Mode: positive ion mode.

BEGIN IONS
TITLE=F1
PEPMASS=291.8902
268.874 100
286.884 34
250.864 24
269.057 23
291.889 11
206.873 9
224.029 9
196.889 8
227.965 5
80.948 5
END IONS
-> Reads as inorganic or metal-containing ion. Confidence 0.80. Collision energy 15.

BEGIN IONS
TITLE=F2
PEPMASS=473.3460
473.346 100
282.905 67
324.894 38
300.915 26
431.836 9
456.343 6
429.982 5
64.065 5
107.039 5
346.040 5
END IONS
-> The ion is C24H50NaO7+. This ion alone may not settle the call. Much of the strong signal is not assigned to this ion. Collision energy 15.

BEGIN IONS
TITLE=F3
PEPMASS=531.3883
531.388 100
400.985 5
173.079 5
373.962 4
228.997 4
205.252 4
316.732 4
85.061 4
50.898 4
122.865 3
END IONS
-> The ion is C27H56NaO8+. This ion alone may not settle the call. Collision energy 15.

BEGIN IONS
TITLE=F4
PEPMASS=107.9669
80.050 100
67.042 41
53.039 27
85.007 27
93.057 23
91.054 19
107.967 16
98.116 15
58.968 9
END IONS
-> No confident formula. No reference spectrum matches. Collision energy 15.

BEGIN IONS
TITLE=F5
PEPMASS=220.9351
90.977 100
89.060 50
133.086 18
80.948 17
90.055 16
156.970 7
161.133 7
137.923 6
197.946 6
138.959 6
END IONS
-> Reads as inorganic or metal-containing ion. A better scan would help confirm this. Confidence 0.78. Collision energy 20.

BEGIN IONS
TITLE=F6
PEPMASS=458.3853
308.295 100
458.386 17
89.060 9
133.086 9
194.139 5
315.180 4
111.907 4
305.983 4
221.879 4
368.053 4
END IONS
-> Likely CCCCCCCCC=CCCCCCCCC(=O)NCCOCCOCCOCCO or a close isomer (C26H51NO5, [M+H]+). Likely class: Carboxylic acids and derivatives. Confidence 0.73. Collision energy 20.
Chance of each structure for C26H51NO5 [M+H]+: CCCCCCCCC=CCCCCCCCC(=O)NCCOCCOCCOCCO, p=73%; something else, p=27%
Peaks: 194.139 = C8H20NO4+; 308.295 = C20H38NO+; 458.386 = C26H52NO5+ (precursor)

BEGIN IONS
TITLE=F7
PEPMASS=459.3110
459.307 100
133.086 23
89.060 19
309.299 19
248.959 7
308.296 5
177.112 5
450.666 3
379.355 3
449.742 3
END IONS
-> Mass differences fit SO3 to 379.355. Fragments with one fitting formula: 133.086 C6H13O3+, 89.060 C4H9O2+. No confident formula. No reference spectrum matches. Collision energy 20.

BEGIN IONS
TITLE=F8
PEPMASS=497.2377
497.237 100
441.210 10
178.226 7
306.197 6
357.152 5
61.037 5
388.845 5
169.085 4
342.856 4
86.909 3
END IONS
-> Best ion formula, uncertain: C25H37O10+. Possibly formed in the source. Collision energy 20.

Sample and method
Study organism: Homo sapiens
Dataset: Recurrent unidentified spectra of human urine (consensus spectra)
